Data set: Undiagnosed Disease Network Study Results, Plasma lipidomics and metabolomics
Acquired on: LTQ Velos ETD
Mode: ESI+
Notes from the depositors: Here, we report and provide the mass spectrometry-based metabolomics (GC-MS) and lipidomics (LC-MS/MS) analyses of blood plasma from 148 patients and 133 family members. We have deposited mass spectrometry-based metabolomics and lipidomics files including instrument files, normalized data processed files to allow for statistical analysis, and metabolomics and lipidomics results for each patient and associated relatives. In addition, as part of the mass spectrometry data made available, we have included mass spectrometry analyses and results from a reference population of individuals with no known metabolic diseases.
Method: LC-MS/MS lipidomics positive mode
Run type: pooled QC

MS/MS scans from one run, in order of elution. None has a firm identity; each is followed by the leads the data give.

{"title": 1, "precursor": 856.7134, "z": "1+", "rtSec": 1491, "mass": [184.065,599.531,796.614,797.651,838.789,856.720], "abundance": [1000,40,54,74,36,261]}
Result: Ion formula probably C50H99NO7P+. This scan alone may not settle the call.

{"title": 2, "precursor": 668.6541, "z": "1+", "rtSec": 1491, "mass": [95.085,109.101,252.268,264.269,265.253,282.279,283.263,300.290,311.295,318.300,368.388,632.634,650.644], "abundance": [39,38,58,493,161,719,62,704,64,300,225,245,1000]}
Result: Likely the lipid Cer 42:0;O3 (C42H85NO4, [M+H]+).
Fragment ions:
  m/z 650.644 C42H84NO3+
  m/z 632.634 C42H82NO2+
  m/z 368.388 C24H50NO+
  m/z 318.300 C18H40NO3+
  m/z 311.295 C20H39O2+
  m/z 300.290 C18H38NO2+
  m/z 283.263 C18H35O2+
  m/z 282.279 C18H36NO+
  m/z 265.253 C18H33O+
  m/z 264.269 C18H34N+
  m/z 252.268 C17H34N+

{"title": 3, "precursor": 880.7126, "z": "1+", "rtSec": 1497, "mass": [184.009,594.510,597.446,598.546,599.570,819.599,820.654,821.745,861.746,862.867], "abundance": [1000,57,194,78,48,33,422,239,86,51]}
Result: Ion formula probably C52H99NO7P+. This scan alone may not settle the call.

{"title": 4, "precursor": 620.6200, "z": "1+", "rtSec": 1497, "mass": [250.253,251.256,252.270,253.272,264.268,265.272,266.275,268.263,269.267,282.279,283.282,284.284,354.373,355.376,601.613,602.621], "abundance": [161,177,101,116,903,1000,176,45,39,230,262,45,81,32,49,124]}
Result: Ion formula probably C41H80NO2+. What was isolated is the M+2 isotope of that ion.

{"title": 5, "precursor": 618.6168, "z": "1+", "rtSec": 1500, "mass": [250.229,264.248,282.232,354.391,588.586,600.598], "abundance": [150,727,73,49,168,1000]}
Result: Ion formula probably C41H80NO2+. This scan alone may not settle the call.

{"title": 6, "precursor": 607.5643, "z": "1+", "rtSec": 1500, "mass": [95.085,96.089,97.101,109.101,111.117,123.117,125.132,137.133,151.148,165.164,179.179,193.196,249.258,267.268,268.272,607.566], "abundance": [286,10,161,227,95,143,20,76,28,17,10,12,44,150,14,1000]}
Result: Ion formula C39H75O4+; adduct and structure open. Likely class: Glycerolipids.
Fragment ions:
  m/z 607.566 precursor
  m/z 267.268 C18H35O+
  m/z 249.258 C18H33+
  m/z 193.196 C14H25+
  m/z 165.164 C12H21+
  m/z 151.148 C11H19+
  m/z 137.133 C10H17+
  m/z 125.132 C9H17+
  m/z 123.117 C9H15+
  m/z 111.117 C8H15+
  m/z 109.101 C8H13+
  m/z 97.101 C7H13+
  m/z 95.085 C7H11+

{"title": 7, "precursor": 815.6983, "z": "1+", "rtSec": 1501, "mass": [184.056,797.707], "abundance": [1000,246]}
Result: Ion formula probably C47H96N2O6P+. Much of the strong signal is not assigned to this ion.

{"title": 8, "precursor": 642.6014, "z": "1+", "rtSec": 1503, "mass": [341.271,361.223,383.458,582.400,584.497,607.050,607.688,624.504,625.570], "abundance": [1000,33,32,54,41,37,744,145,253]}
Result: Ion formula probably C39H80NO5+.

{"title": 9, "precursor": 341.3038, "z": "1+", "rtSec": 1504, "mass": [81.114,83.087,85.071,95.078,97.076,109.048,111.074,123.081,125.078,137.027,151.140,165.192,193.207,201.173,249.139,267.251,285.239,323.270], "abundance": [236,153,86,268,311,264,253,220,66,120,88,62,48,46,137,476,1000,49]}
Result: Ion formula probably C21H41O3+. This scan alone may not settle the call. Much of the strong signal is not assigned to this ion.

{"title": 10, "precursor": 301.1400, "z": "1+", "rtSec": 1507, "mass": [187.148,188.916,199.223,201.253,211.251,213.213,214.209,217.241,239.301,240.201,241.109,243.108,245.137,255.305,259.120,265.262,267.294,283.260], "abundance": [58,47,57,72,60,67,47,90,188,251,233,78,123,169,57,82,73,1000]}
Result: Ion formula probably C16H22NaO4+. This scan alone may not settle the call. Much of the strong signal is not assigned to this ion.

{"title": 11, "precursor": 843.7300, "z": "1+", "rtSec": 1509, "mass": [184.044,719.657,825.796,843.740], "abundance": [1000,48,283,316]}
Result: A weak lead: SM 44:1;O2, C49H100N2O6P, [M]+.

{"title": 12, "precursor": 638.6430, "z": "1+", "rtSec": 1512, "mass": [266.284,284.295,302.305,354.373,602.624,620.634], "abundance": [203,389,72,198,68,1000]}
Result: Likely the lipid Cer 41:0;O2 (C41H83NO3, [M+H]+).
Fragment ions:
  m/z 620.634 C41H82NO2+
  m/z 602.624 C41H80NO+
  m/z 354.373 C23H48NO+
  m/z 302.305 C18H40NO2+
  m/z 284.295 C18H38NO+
  m/z 266.284 C18H36N+

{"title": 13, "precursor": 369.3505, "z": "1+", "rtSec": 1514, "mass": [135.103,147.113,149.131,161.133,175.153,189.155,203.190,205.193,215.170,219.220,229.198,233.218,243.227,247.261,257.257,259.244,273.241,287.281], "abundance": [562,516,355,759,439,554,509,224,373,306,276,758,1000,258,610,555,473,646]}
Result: Ion formula probably C27H45+. This scan alone may not settle the call. Much of the strong signal is not assigned to this ion.

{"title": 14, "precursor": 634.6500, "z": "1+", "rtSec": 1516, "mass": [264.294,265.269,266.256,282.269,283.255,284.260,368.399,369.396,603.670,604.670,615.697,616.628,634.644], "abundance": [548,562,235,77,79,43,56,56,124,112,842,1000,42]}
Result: Ion formula probably C42H84NO2+. This scan alone may not settle the call. Much of the strong signal is not assigned to this ion.

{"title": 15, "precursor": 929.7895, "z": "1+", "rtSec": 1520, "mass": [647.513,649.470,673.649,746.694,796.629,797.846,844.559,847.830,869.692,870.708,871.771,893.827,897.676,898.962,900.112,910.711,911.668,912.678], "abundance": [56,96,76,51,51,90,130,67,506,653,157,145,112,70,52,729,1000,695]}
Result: Ion formula probably C57H105N2O7+. Another ion of the same compound would help confirm this.

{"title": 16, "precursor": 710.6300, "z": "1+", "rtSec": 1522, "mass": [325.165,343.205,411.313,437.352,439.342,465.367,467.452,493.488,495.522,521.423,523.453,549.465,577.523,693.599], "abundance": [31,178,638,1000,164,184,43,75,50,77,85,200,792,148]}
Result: Ion formula probably C43H84NO6+. This scan alone may not settle the call.
Fragment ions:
  m/z 693.599 C43H81O6+
  m/z 577.523 C40H67NO+•
  m/z 439.342 C26H47O5+
  m/z 437.352 C26H47NO4+•

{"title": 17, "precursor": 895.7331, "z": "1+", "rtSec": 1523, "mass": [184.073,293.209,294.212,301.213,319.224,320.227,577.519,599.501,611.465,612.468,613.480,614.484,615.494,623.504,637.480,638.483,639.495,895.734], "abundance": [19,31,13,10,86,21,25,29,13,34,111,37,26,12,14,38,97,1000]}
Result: Ion formula probably C55H100NaO7+.
Fragment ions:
  m/z 895.734 precursor
  m/z 639.495 C39H68NaO5+
  m/z 637.480 C39H66NaO5+
  m/z 615.494 C37H68NaO5+
  m/z 611.465 C37H64NaO5+
  m/z 319.224 C18H32NaO3+
  m/z 301.213 C18H30NaO2+
  m/z 293.209 C16H30NaO3+
  m/z 184.073 C9H12O4+•

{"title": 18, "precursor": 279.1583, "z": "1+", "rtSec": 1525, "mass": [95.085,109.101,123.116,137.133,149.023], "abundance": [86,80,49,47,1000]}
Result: Tentatively Dibutyl phthalate, CCCCOC(=O)c1ccccc1C(=O)OCCCC or a related isomer (C16H22O4, [M+H]+). Likely class: Benzene and substituted derivatives.
Fragment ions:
  m/z 149.023 C8H5O3+
  m/z 137.133 C10H17+
  m/z 123.116 C9H15+
  m/z 109.101 C8H13+
  m/z 95.085 C7H11+
Chance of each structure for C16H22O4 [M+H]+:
  0.51 Dibutyl phthalate, CCCCOC(=O)c1ccccc1C(=O)OCCCC
  0.07 Diisobutyl phthalate, CC(C)COC(=O)c1ccccc1C(=O)OCC(C)C
  0.05 MEHP, CCCCC(CC)COC(=O)c1ccccc1C(=O)O
  0.37 other

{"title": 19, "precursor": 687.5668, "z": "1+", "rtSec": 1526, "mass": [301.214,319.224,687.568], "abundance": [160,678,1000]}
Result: Ion C45H76NaO3+, likely [M+Na]+ of C45H76O3; structure open.
Fragment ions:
  m/z 687.568 precursor
  m/z 319.224 C18H32NaO3+
  m/z 301.214 C18H30NaO2+

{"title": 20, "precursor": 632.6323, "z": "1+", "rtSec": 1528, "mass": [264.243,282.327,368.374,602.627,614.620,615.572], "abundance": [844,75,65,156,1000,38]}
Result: Ion formula C42H82NO2+; adduct and structure open. This scan alone may not settle the call.

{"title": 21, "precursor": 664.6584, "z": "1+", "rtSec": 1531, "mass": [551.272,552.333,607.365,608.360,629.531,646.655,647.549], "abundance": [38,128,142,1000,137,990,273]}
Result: Ion formula C43H86NO3+; adduct and structure open. This scan alone may not settle the call. Much of the strong signal is not assigned to this ion.

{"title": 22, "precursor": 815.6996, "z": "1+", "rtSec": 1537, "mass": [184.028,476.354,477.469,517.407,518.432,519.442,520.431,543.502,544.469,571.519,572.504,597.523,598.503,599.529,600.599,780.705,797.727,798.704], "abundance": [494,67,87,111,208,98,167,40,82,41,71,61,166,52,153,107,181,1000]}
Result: Ion formula probably C47H96N2O6P+. This scan alone may not settle the call.

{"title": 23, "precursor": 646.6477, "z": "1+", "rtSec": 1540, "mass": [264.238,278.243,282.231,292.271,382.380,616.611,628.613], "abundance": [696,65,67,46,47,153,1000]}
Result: Likely the lipid Cer 43:1;O2 (C43H85NO3, [M+H-H2O]+). This scan alone may not settle the call.
Fragment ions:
  m/z 628.613 C43H80O2+•

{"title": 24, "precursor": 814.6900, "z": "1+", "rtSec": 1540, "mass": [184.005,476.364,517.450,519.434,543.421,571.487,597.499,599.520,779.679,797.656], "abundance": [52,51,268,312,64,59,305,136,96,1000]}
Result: Ion formula probably C51H92NO6+. This scan alone may not settle the call.

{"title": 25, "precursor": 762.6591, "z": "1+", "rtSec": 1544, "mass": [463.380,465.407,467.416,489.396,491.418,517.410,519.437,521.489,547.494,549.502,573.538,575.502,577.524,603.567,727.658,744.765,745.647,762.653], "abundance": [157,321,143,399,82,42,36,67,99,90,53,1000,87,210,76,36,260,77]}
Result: Ion formula probably C47H88NO6+.
